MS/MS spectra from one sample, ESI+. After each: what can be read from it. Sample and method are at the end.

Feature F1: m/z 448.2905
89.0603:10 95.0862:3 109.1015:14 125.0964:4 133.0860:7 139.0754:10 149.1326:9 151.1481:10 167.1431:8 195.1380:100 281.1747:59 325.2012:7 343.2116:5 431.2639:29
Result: Tentative composition C22H42NO8+. Eluted at 516 s.
Peaks: 431.2639 C22H39O8+ | 343.2116 C18H31O6+ | 195.1380 C12H19O2+ | 167.1431 C11H19O+ | 151.1481 C11H19+ | 149.1326 C11H17+ | 139.0754 C8H11O2+ | 133.0860 C6H13O3+ | 109.1015 C8H13+ | 89.0603 C4H9O2+

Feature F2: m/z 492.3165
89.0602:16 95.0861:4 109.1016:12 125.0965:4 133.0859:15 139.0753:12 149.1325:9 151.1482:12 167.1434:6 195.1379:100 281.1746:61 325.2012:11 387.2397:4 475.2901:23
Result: Low-mass fragments fit 167.1434 C11H19O+, 151.1482 C11H19+, 149.1325 C11H17+, 133.0859 C6H13O3+, 109.1016 C8H13+, 89.0602 C4H9O2+. Often a marker: 133.0859 (polyethylene glycol unit), 89.0602 (polyethylene glycol unit); isomers are possible. Eluted at 521 s.

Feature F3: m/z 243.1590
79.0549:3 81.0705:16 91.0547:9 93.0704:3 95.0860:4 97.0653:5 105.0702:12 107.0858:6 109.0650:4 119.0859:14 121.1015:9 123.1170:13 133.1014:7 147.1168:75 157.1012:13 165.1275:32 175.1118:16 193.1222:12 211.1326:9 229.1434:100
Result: A weak lead: FA 12:2;O2 methyl ester, C13H22O4, [M+H]+. Eluted at 527 s.
Peaks: 229.1434 C12H21O4+ | 211.1326 C12H19O3+ | 193.1222 C12H17O2+ | 175.1118 C12H15O+ | 165.1275 C11H17O+ | 157.1012 C12H13+ | 147.1168 C11H15+ | 133.1014 C10H13+ | 123.1170 C9H15+ | 121.1015 C9H13+ | 119.0859 C9H11+ | 109.0650 C7H9O+ | 107.0858 C8H11+ | 105.0702 C8H9+ | 97.0653 C6H9O+ | 91.0547 C7H7+ | 81.0705 C6H9+

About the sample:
Instrument: Q Exactive
Run type: blank
Study: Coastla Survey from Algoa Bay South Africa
